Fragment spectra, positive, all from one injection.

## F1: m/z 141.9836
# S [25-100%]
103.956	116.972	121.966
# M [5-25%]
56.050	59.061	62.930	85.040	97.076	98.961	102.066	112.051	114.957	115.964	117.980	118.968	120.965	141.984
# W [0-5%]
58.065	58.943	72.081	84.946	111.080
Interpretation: No formula scored well. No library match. tR 8.6 min.

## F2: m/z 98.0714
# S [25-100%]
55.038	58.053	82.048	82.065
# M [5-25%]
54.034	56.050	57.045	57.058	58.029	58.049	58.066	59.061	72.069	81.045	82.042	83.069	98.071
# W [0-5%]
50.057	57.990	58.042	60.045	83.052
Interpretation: Ion formula C4H8N3+; adduct and structure open. Some main peaks are unassigned, so the spectrum may be mixed. tR 8.4 min.

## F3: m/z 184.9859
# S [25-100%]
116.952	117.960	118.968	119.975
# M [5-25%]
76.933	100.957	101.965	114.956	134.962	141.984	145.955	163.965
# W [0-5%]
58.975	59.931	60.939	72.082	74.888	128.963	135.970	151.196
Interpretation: Reads as inorganic or metal-containing ion. Confidence 0.80. tR 8.7 min.

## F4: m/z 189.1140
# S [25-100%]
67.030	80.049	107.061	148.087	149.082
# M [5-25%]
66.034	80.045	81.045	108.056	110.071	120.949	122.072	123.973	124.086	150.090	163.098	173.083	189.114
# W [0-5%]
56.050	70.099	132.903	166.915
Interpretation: Ion formula C10H13N4+; adduct and structure open. This scan alone may not settle the call. Confidence 0.92. tR 8.5 min.
Peak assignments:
189.114 C10H13N4+ precursor
173.083 C9H9N4+ (loss of CH4)
163.098 C8H11N4+ (loss of C2H2)
150.090 C7H10N4+•
149.082 C7H9N4+ (loss of C3H4)
148.087 C8H10N3+ (loss of C2H3N)
124.086 C6H10N3+ (loss of C4H3N)
122.072 C6H8N3+ (loss of C4H5N)
110.071 C5H8N3+ (loss of C5H5N)
108.056 C5H6N3+ (loss of C5H7N)
107.061 C6H7N2+ (loss of C4H6N2)
81.045 C4H5N2+
80.049 C5H6N+
67.030 C3H3N2+
66.034 C4H4N+
56.050 C3H6N+

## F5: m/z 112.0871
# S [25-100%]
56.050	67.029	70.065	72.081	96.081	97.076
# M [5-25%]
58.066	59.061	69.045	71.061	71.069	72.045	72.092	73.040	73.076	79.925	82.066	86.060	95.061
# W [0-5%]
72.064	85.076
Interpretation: Ion C5H10N3+, likely [M+H]+ of C5H9N3; structure open. Confidence 0.87. tR 8.5 min.
Peak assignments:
95.061 C5H7N2+ (loss of NH3)
85.076 C4H9N2+ (loss of HCN)
73.076 C3H9N2+ (loss of C2HN)
72.081 C4H10N+ (loss of CN2)
71.061 C3H7N2+ (loss of C2H3N)
70.065 C4H8N+ (loss of CH2N2)
69.045 C3H5N2+ (loss of C2H5N)
67.029 C3H3N2+ (loss of C2H7N)
59.061 C2H7N2+ (loss of C3H3N)
58.066 C3H8N+ (loss of C2H2N2)
56.050 C3H6N+ (loss of C2H4N2)

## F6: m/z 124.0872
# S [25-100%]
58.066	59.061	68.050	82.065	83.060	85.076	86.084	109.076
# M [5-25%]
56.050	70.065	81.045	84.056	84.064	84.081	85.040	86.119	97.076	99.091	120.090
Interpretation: Ion formula C6H10N3+; adduct and structure open. Confidence 0.92. tR 8.8 min.
Peak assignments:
97.076 C5H9N2+ (loss of HCN)
85.076 C4H9N2+ (loss of C2HN)
84.081 C5H10N+ (loss of CN2)
84.056 C3H6N3+ (loss of C3H4)
83.060 C4H7N2+ (loss of C2H3N)
82.065 C5H8N+ (loss of CH2N2)
81.045 C4H5N2+ (loss of C2H5N)
70.065 C4H8N+ (loss of C2H2N2)
68.050 C4H6N+ (loss of C2H4N2)
59.061 C2H7N2+ (loss of C4H3N)
58.066 C3H8N+ (loss of C3H2N2)
56.050 C3H6N+ (loss of C3H4N2)

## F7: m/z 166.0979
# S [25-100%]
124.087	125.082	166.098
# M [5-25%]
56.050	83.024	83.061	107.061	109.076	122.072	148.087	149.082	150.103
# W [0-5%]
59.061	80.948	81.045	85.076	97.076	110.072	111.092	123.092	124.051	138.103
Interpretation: Ion C8H12N3O+, likely [M+H]+ of C8H11N3O; structure open. Confidence 0.87. tR 8.3 min.
Peak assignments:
166.098 C8H12N3O+ precursor
148.087 C8H10N3+ (loss of H2O)
124.087 C6H10N3+ (loss of C2H2O)
122.072 C6H8N3+ (loss of C2H4O)
111.092 C6H11N2+ (loss of C2HNO)
109.076 C6H9N2+ (loss of C2H3NO)
107.061 C6H7N2+ (loss of C2H5NO)
83.061 C4H7N2+ (loss of C4H5NO)
83.024 C3H3N2O+ (loss of C5H9N)
81.045 C4H5N2+ (loss of C4H7NO)
59.061 C2H7N2+
56.050 C3H6N+
Ranked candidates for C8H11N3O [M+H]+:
N-(2,5-dimethylpyrimidin-4-yl)acetamide, CC(=O)Nc1nc(C)ncc1C (in silico), p=9%
CC(=O)Nc1cnc(C)nc1C (in silico), p=4%
CC(=O)Nc1nc(C)cnc1C (in silico), p=4%
not listed, p=83%

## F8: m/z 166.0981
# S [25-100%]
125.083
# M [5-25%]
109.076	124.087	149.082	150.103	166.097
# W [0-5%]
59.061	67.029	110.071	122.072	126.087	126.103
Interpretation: Ion formula C8H12N3O+; adduct and structure open. This scan alone may not settle the call. tR 9.2 min.

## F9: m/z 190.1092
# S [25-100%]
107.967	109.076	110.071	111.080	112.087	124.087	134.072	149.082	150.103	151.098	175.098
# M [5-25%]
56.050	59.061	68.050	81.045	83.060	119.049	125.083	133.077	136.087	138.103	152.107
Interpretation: Best ion formula, uncertain: C9H12N5+. Confidence 0.53. tR 9.1 min.
Peak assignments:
151.098 C7H11N4+ (loss of C2HN)
150.103 C8H12N3+ (loss of CN2)
149.082 C7H9N4+ (loss of C2H3N)
136.087 C7H10N3+ (loss of C2H2N2)
134.072 C7H8N3+ (loss of C2H4N2)
133.077 C8H9N2+ (loss of CH3N3)
125.083 C5H9N4+ (loss of C4H3N)
124.087 C6H10N3+ (loss of C3H2N2)
119.049 C6H5N3+•
112.087 C5H10N3+ (loss of C4H2N2)
110.071 C5H8N3+ (loss of C4H4N2)
109.076 C6H9N2+ (loss of C3H3N3)
83.060 C4H7N2+
81.045 C4H5N2+
68.050 C4H6N+
59.061 C2H7N2+
56.050 C3H6N+

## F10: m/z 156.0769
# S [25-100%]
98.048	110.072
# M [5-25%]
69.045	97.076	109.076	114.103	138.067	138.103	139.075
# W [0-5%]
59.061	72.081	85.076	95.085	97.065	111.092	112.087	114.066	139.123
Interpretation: Likely histidine, NC(Cc1c[nH]cn1)C(=O)O (C6H9N3O2, [M+H]+). Confidence 0.78. tR 8.9 min.
Peak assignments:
139.075 C6H9N3O+•
138.067 C6H8N3O+ (loss of H2O)
112.087 C5H10N3+ (loss of CO2)
110.072 C5H8N3+ histidine immonium
97.076 C5H9N2+ (loss of CHNO2)
69.045 C3H5N2+ (loss of C3H5NO2)
Ranked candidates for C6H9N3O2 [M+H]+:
histidine, NC(Cc1c[nH]cn1)C(=O)O, p=78%
not listed, p=22%

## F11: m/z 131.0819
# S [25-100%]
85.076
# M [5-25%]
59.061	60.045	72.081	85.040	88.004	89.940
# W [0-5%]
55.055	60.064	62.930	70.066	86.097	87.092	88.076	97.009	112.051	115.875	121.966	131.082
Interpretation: Ion C5H11N2O2+, likely [M+H]+ of C5H10N2O2; structure open. Likely class: Carboxylic acids and derivatives. Confidence 0.84. tR 8.3 min.
Peak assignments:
131.082 C5H11N2O2+ precursor
88.076 C4H10NO+ (loss of HNCO)
85.076 C4H9N2+ (loss of CH2O2)
85.040 C3H5N2O+ (loss of C2H6O)
72.081 C4H10N+ (loss of CHNO2)
60.045 C2H6NO+ (loss of C3H5NO)
59.061 C2H7N2+ (loss of C3H4O2)
Ranked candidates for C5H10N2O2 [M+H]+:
O=C(O)C1CCCNN1, p=20%
1-amino-l-proline, NN1CCCC1C(=O)O, p=6%
piperazine-2-carboxylic acid, O=C(O)C1CNCCN1, p=5%
not listed, p=69%

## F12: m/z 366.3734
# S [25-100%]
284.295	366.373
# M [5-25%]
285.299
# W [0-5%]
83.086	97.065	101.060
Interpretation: [M+H]+ of C24H47NO; probably N-cyclohexyloctadecanamide, CCCCCCCCCCCCCCCCCC(=O)NC1CCCCC1 or a near isomer. Likely class: Fatty Acyls. Confidence 0.77. tR 8.4 min.
Peak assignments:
366.373 C24H48NO+ precursor
284.295 C18H38NO+ (loss of C6H10)
Ranked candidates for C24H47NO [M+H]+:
N-cyclohexyloctadecanamide, CCCCCCCCCCCCCCCCCC(=O)NC1CCCCC1, p=77%
not listed, p=23%

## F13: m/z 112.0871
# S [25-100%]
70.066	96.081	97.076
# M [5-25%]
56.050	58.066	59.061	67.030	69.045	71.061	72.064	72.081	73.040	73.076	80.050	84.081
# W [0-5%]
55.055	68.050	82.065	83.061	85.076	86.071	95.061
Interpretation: Ion C5H10N3+, likely [M+H]+ of C5H9N3; structure open. tR 9.0 min.

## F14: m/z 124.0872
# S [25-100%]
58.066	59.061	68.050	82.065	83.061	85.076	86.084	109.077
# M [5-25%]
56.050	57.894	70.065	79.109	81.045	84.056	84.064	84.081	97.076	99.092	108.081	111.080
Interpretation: Ion formula C6H10N3+; adduct and structure open. Confidence 0.92. tR 9.2 min.
Peak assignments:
97.076 C5H9N2+ (loss of HCN)
85.076 C4H9N2+ (loss of C2HN)
84.081 C5H10N+ (loss of CN2)
84.056 C3H6N3+ (loss of C3H4)
83.061 C4H7N2+ (loss of C2H3N)
82.065 C5H8N+ (loss of CH2N2)
81.045 C4H5N2+ (loss of C2H5N)
70.065 C4H8N+ (loss of C2H2N2)
68.050 C4H6N+ (loss of C2H4N2)
59.061 C2H7N2+ (loss of C4H3N)
58.066 C3H8N+ (loss of C3H2N2)
56.050 C3H6N+ (loss of C3H4N2)

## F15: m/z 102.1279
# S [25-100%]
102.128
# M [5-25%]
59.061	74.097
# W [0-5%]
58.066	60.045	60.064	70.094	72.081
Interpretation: Ion formula C6H16N+; adduct and structure open. Likely class: Organonitrogen compounds. Confidence 0.97. tR 8.2 min.
Peak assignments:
102.128 C6H16N+ precursor
74.097 C4H12N+ (loss of C2H4)
72.081 C4H10N+ (loss of C2H6)
58.066 C3H8N+ (loss of C3H8)

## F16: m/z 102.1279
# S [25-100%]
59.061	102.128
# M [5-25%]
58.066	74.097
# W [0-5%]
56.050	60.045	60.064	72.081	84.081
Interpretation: Ion formula C6H16N+; adduct and structure open. tR 8.9 min.

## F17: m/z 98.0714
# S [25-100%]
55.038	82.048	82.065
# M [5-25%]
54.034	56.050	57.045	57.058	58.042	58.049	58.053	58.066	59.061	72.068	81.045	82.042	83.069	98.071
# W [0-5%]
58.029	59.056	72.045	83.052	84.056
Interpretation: Ion formula C4H8N3+; adduct and structure open. Some main peaks are unassigned, so the spectrum may be mixed. tR 9.0 min.

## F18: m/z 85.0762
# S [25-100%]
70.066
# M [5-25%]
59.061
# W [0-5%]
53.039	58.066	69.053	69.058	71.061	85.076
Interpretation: Ion formula C4H9N2+; adduct and structure open. tR 9.1 min.

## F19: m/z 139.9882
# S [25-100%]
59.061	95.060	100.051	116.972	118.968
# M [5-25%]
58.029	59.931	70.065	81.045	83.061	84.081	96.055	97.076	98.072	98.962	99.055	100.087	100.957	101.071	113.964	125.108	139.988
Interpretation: No formula scored well. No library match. tR 8.6 min.

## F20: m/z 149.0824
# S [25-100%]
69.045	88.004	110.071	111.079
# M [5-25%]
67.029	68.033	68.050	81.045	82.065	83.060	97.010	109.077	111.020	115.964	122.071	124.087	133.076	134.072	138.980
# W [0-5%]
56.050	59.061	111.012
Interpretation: Best ion formula, uncertain: C7H9N4+. tR 8.7 min.

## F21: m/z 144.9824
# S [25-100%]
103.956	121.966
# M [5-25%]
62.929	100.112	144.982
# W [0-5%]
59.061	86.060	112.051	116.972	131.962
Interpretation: Reads as inorganic or metal-containing ion. Confidence 0.80. tR 8.7 min.

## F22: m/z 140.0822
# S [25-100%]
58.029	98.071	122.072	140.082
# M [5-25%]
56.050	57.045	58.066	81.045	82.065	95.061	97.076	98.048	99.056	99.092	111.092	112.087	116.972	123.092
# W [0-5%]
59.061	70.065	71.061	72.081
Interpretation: Ion C6H10N3O+, likely [M+H]+ of C6H9N3O; structure open. Confidence 0.85. tR 9.0 min.
Peak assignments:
140.082 C6H10N3O+ precursor
122.072 C6H8N3+ (loss of H2O)
112.087 C5H10N3+ (loss of CO)
99.056 C4H7N2O+ (loss of C2H3N)
98.071 C4H8N3+ (loss of C2H2O)
97.076 C5H9N2+ (loss of HNCO)
95.061 C5H7N2+ (loss of CH3NO)
82.065 C5H8N+ (loss of CH2N2O)
81.045 C4H5N2+ (loss of C2H5NO)
71.061 C3H7N2+ (loss of C3H3NO)
59.061 C2H7N2+ (loss of C4H3NO)
58.066 C3H8N+ (loss of C3H2N2O)
58.029 C2H4NO+ (loss of C4H6N2)
57.045 C2H5N2+ (loss of C4H5NO)
56.050 C3H6N+ (loss of C3H4N2O)

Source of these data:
Mass spectrometer: Q Exactive
This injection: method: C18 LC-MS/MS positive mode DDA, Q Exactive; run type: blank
Dataset: phase 3 300 human teeth samples
MassIVE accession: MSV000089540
